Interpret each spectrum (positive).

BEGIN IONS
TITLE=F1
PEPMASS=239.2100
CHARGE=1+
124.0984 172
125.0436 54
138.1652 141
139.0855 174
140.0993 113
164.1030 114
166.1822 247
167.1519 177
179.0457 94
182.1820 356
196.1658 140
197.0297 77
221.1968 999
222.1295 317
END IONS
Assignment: The ion is C14H27N2O+. A better scan would help confirm this. Much of the strong signal is not assigned to this ion. It comes off at 4753 s.

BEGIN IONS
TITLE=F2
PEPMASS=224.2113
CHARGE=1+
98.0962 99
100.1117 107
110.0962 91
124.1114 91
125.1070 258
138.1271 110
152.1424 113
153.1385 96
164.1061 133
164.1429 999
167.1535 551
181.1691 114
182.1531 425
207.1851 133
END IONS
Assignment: Neutral losses: NH3 to 207.1851. C13H26N3+; most likely C13H25N3 as [M+H]+. No structure assigned. It comes off at 4863 s.
Possible structures for C13H25N3 [M+H]+ (probability): CC(C)C1N2CC3(C)CN1CC(C)(C2)C3N 11%; not listed 89%

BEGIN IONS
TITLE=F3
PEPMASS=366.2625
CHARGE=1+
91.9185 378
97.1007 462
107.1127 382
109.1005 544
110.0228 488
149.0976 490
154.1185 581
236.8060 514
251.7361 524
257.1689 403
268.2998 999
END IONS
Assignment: Ion formula probably C21H36NO4+. A better scan would help confirm this. It comes off at 4698 s.

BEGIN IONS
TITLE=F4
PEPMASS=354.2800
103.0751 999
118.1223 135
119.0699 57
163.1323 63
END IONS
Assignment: Low-mass fragments fit 163.1323 C8H19O3+, 119.0699 C5H11O3+, 118.1223 C6H16NO+. It comes off at 4713 s.

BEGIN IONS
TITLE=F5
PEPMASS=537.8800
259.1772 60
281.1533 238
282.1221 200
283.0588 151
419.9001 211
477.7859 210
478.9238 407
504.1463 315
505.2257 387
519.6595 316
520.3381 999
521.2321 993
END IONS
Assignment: Reads as inorganic or metal-containing ion. A better scan would help confirm this. It comes off at 4851 s.

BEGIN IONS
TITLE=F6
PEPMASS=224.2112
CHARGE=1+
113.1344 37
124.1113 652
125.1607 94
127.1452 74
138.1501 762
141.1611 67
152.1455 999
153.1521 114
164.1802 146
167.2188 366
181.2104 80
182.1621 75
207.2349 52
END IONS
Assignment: The ion is C13H26N3+. A better scan would help confirm this. Much of the strong signal is not assigned to this ion. It comes off at 4740 s.

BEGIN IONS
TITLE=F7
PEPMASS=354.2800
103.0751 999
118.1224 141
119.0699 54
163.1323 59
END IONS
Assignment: Low-mass fragments fit 163.1323 C8H19O3+, 119.0699 C5H11O3+, 118.1224 C6H16NO+. It comes off at 4773 s.

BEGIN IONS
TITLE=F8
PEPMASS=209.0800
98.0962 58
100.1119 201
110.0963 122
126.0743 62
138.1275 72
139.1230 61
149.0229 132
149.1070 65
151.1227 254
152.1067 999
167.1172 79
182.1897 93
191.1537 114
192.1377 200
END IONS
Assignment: Ion formula probably C11H13O4+. A better scan would help confirm this. It comes off at 4843 s.

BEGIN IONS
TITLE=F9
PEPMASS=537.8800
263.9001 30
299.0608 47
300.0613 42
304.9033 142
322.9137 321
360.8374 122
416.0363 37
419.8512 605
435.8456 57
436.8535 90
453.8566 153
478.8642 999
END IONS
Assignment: Reads as inorganic or metal-containing ion. It comes off at 4790 s.

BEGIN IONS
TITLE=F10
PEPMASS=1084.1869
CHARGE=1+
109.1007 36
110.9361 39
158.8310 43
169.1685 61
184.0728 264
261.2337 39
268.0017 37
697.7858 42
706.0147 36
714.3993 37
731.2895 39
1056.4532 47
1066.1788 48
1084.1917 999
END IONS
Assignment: Neutral losses: H2O to 1066.1788. Low-mass fragments fit 169.1685 C10H21N2+, 109.1007 C8H13+. It comes off at 4722 s.

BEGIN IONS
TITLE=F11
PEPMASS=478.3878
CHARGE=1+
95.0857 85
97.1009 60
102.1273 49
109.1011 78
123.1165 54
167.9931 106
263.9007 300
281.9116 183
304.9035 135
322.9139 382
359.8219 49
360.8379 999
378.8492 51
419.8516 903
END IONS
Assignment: Low-mass fragments fit 123.1165 C9H15+, 109.1011 C8H13+, 97.1009 C7H13+, 95.0857 C7H11+. It comes off at 4858 s.

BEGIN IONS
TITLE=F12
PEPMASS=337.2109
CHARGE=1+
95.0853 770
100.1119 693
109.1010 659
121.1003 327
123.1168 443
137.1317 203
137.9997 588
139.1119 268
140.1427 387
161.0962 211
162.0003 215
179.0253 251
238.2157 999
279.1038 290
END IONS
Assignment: Low-mass fragments fit 140.1427 C9H18N+, 139.1119 C9H15O+, 137.1317 C10H17+, 123.1168 C9H15+, 121.1003 C9H13+, 109.1010 C8H13+, 100.1119 C6H14N+, 95.0853 C7H11+. Formula candidates: C18H29N2O4+, score 0.24. It comes off at 4824 s.

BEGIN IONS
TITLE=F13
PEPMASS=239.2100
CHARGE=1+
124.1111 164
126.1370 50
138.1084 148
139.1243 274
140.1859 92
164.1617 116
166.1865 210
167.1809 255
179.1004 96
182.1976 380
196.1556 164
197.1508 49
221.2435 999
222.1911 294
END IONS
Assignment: The ion is C14H27N2O+. A better scan would help confirm this. Much of the strong signal is not assigned to this ion. It comes off at 4689 s.

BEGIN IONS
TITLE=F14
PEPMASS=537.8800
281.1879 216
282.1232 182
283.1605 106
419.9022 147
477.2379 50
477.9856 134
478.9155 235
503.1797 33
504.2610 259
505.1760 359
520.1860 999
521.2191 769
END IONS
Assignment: Reads as inorganic or metal-containing ion. A better scan would help confirm this. It comes off at 4730 s.

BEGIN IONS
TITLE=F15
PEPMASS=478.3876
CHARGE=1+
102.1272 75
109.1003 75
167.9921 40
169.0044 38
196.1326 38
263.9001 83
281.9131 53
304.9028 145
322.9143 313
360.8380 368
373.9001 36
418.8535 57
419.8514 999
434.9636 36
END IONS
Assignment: Low-mass fragments fit 109.1003 C8H13+, 102.1272 C6H16N+. It comes off at 4733 s.

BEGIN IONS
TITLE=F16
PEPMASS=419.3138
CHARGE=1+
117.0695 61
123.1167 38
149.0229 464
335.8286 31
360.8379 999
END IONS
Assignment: C26H43O4+; most likely C26H42O4 as [M+H]+. No structure assigned. Much of the strong signal is not assigned to this ion. It comes off at 4821 s.

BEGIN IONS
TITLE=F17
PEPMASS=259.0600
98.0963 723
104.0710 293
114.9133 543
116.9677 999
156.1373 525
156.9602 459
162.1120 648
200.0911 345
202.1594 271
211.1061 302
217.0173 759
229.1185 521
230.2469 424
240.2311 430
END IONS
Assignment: Low-mass fragments fit 104.0710 C4H10NO2+, 98.0963 C6H12N+. It comes off at 4845 s.

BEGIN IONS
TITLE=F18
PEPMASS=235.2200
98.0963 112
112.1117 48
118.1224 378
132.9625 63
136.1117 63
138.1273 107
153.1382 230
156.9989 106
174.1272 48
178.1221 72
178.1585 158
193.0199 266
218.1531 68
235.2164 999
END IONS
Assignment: Unknown. It comes off at 4838 s.

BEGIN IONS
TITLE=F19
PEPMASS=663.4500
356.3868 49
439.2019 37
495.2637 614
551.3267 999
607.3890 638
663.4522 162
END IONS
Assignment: Neutral losses: C4H8 to 607.3890. Likely Tris(2,4-di-tert-butylphenyl)phosphate, CC(C)(C)c1ccc(OP(=O)(Oc2ccc(C(C)(C)C)cc2C(C)(C)C)Oc2ccc(C(C)(C)C)cc2C(C)(C)C)c(C(C)(C)C)c1 (C42H63O4P, [M+H]+). It comes off at 4744 s.
Possible structures for C42H63O4P [M+H]+ (probability): Tris(2,4-di-tert-butylphenyl)phosphate, CC(C)(C)c1ccc(OP(=O)(Oc2ccc(C(C)(C)C)cc2C(C)(C)C)Oc2ccc(C(C)(C)C)cc2C(C)(C)C)c(C(C)(C)C)c1 79%; tris(3,5-ditert-butylphenyl) phosphate, CC(C)(C)c1cc(OP(=O)(Oc2cc(C(C)(C)C)cc(C(C)(C)C)c2)Oc2cc(C(C)(C)C)cc(C(C)(C)C)c2)cc(C(C)(C)C)c1 4%; not listed 17%

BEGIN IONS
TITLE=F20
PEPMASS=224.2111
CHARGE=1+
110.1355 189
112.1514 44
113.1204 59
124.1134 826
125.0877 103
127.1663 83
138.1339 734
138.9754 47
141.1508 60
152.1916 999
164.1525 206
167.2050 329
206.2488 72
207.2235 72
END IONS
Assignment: The ion is C13H26N3+. A better scan would help confirm this. Much of the strong signal is not assigned to this ion. It comes off at 4802 s.

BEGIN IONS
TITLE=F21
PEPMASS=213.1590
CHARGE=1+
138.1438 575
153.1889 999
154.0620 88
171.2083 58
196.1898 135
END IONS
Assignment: Ion formula probably C11H21N2O2+. Much of the strong signal is not assigned to this ion. It comes off at 4687 s.

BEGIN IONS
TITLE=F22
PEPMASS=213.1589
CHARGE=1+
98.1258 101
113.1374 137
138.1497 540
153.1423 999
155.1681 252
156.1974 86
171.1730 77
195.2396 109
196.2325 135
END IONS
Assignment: Ion formula probably C11H21N2O2+. Much of the strong signal is not assigned to this ion. It comes off at 4753 s.

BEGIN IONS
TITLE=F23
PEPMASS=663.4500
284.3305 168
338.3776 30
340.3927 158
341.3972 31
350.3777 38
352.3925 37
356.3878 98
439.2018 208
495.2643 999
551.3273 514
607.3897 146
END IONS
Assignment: Neutral losses: C4H8 to 607.3897. Likely Tris(2,4-di-tert-butylphenyl)phosphate, CC(C)(C)c1ccc(OP(=O)(Oc2ccc(C(C)(C)C)cc2C(C)(C)C)Oc2ccc(C(C)(C)C)cc2C(C)(C)C)c(C(C)(C)C)c1 (C42H63O4P, [M+H]+). Likely class: Organic phosphoric acids and derivatives. It comes off at 4681 s.
Possible structures for C42H63O4P [M+H]+ (probability): Tris(2,4-di-tert-butylphenyl)phosphate, CC(C)(C)c1ccc(OP(=O)(Oc2ccc(C(C)(C)C)cc2C(C)(C)C)Oc2ccc(C(C)(C)C)cc2C(C)(C)C)c(C(C)(C)C)c1 77%; tris(3,5-ditert-butylphenyl) phosphate, CC(C)(C)c1cc(OP(=O)(Oc2cc(C(C)(C)C)cc(C(C)(C)C)c2)Oc2cc(C(C)(C)C)cc(C(C)(C)C)c2)cc(C(C)(C)C)c1 4%; not listed 19%

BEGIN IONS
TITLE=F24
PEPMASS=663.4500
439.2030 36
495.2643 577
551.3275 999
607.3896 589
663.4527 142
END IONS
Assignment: Neutral losses: C4H8 to 607.3896. Likely Tris(2,4-di-tert-butylphenyl)phosphate, CC(C)(C)c1ccc(OP(=O)(Oc2ccc(C(C)(C)C)cc2C(C)(C)C)Oc2ccc(C(C)(C)C)cc2C(C)(C)C)c(C(C)(C)C)c1 (C42H63O4P, [M+H]+). Likely class: Organic phosphoric acids and derivatives. It comes off at 4809 s.
Possible structures for C42H63O4P [M+H]+ (probability): Tris(2,4-di-tert-butylphenyl)phosphate, CC(C)(C)c1ccc(OP(=O)(Oc2ccc(C(C)(C)C)cc2C(C)(C)C)Oc2ccc(C(C)(C)C)cc2C(C)(C)C)c(C(C)(C)C)c1 80%; tris(3,5-ditert-butylphenyl) phosphate, CC(C)(C)c1cc(OP(=O)(Oc2cc(C(C)(C)C)cc(C(C)(C)C)c2)Oc2cc(C(C)(C)C)cc(C(C)(C)C)c2)cc(C(C)(C)C)c1 4%; not listed 16%

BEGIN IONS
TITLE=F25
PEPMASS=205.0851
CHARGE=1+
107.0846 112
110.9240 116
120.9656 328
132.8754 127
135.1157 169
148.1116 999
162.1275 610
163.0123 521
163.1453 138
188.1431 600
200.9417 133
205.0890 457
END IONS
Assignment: Ion formula probably C12H13O3+. A better scan would help confirm this. It comes off at 4849 s.

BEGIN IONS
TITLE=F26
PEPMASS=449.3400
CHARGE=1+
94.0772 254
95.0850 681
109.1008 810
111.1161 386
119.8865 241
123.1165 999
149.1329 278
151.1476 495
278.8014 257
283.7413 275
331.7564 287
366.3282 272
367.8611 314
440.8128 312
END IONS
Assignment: Low-mass fragments fit 151.1476 C11H19+, 149.1329 C11H17+, 123.1165 C9H15+, 111.1161 C8H15+, 109.1008 C8H13+, 95.0850 C7H11+. Formula candidates: C31H45O2+, score 0.42. It comes off at 4727 s.

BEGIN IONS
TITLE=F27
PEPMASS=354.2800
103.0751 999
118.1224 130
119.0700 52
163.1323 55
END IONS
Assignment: Low-mass fragments fit 163.1323 C8H19O3+, 119.0700 C5H11O3+, 118.1224 C6H16NO+. It comes off at 4834 s.

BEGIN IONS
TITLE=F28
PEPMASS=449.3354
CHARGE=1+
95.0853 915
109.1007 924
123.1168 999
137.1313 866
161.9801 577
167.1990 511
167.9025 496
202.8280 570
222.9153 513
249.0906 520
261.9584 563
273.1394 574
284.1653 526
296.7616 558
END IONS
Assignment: Ion formula probably C26H45N2O4+. It comes off at 4855 s.

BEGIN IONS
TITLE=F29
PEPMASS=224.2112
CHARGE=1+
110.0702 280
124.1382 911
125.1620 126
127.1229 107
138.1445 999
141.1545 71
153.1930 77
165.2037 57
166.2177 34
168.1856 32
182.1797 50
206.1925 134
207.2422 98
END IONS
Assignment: The ion is C13H26N3+. A better scan would help confirm this. Much of the strong signal is not assigned to this ion. It comes off at 4676 s.

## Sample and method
Organism: Homo sapiens
Acquired on: LTQ Orbitrap Velos
Method: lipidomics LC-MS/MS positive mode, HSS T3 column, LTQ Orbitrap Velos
Material: primary human airway epithelial cells
Time: 48 h
Treatment: mock infection
Study: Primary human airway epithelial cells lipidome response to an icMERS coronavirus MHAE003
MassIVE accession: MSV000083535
